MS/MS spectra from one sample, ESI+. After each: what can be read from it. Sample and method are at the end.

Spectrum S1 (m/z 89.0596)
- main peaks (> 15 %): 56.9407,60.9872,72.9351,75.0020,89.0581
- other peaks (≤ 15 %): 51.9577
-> Best ion formula, uncertain: C4H9O2+. Some main peaks are unassigned, so the spectrum may be mixed. Observed at 11.4 min.

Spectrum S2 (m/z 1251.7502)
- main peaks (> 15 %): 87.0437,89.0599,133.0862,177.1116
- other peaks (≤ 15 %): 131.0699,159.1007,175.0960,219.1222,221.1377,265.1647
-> Best ion formula, uncertain: C56H115O29+. Confidence 0.76. Observed at 11.7 min.
Annotated peaks: 265.1647 = C12H25O6+ | 221.1377 = C10H21O5+ | 219.1222 = C10H19O5+ | 177.1116 = C8H17O4+ | 175.0960 = C8H15O4+ | 159.1007 = C8H15O3+ | 133.0862 = C6H13O3+ | 131.0699 = C6H11O3+ | 89.0599 = C4H9O2+ | 87.0437 = C4H7O2+

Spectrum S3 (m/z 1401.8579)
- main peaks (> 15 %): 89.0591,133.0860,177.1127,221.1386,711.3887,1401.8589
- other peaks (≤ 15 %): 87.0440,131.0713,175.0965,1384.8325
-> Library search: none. Formula: undetermined. Observed at 12.0 min.

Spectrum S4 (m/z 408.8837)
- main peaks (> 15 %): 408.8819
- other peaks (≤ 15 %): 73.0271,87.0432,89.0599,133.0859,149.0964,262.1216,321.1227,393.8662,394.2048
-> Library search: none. Formula: undetermined. Observed at 11.6 min.

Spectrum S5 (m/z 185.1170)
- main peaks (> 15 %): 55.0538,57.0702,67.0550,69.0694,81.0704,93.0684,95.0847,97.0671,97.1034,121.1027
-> Likely formula C10H16O3 ([M+H]+, ion C10H17O3+). A better scan would help confirm this. Confidence 0.74. Observed at 11.8 min.
Chance of each structure: Sebacic acid, O=C(O)CCCCCCCCC(=O)O as [M+H-H2O]+: 16% | oxacycloundecane-2,11-dione, O=C1CCCCCCCCC(=O)O1 as [M+H]+: 3% | not listed: 81%
Annotated peaks: 95.0847 = C7H11+ | 93.0684 = C7H9+ | 81.0704 = C6H9+ | 69.0694 = C5H9+ | 67.0550 = C5H7+ | 57.0702 = C4H9+ | 55.0538 = C4H7+

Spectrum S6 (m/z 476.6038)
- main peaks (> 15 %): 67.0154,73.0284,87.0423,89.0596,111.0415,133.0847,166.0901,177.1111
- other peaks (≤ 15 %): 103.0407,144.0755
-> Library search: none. Formula: undetermined. Observed at 12.0 min.

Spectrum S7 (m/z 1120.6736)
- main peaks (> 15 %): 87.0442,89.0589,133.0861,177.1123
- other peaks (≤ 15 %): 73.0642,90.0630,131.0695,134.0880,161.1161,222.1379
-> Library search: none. Formula: undetermined. Observed at 11.4 min.

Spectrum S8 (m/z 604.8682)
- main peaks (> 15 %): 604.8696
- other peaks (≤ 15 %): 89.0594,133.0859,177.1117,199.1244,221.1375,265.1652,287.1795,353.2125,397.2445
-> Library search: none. Formula: undetermined. Observed at 11.6 min.

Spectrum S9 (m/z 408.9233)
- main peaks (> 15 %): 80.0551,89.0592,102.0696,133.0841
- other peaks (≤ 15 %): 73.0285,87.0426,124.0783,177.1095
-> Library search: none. Formula: undetermined. Observed at 11.7 min.

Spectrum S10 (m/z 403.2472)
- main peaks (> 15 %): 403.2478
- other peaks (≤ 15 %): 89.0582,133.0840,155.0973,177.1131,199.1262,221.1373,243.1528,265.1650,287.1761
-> Best ion formula, uncertain: C24H35O5+. The call may need more than this one scan. Observed at 11.6 min.

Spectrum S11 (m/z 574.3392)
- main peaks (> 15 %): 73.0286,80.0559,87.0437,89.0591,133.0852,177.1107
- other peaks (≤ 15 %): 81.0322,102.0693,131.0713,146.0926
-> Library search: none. Formula: undetermined. Observed at 11.8 min.

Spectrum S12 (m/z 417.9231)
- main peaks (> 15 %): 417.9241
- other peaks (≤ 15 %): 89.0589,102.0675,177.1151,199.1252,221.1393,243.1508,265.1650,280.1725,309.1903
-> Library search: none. Formula: undetermined. Observed at 11.8 min.

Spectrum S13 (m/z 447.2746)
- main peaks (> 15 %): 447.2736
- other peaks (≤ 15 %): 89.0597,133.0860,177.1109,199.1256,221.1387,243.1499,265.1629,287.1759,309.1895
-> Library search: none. Formula: undetermined. Observed at 12.0 min.

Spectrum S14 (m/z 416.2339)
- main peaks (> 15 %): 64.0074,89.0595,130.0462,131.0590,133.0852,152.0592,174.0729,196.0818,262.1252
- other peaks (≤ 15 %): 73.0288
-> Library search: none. Formula: undetermined. Observed at 11.6 min.

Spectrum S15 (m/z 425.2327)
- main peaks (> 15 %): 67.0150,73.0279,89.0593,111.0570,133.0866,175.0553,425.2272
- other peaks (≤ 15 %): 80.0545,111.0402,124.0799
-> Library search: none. Formula: undetermined. Observed at 11.7 min.

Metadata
Sample origin: Mus musculus
Instrument: 6545 Q-TOF LC/MS
This injection: material: bronchoalveolar lavage fluid; latitude and longitude as deposited: 40.00 N, 83.02 W; treatment: sham (no EV treatment); health: ARDS model; extract: chloroform-methanol-water (1:3:1)
Dataset: Metadata upload MSV000089900 -GNPS - Untargeted metabolomics of mice BALF (treatment of ARDS with engineered EVs) (POSITIVE mode)
Repository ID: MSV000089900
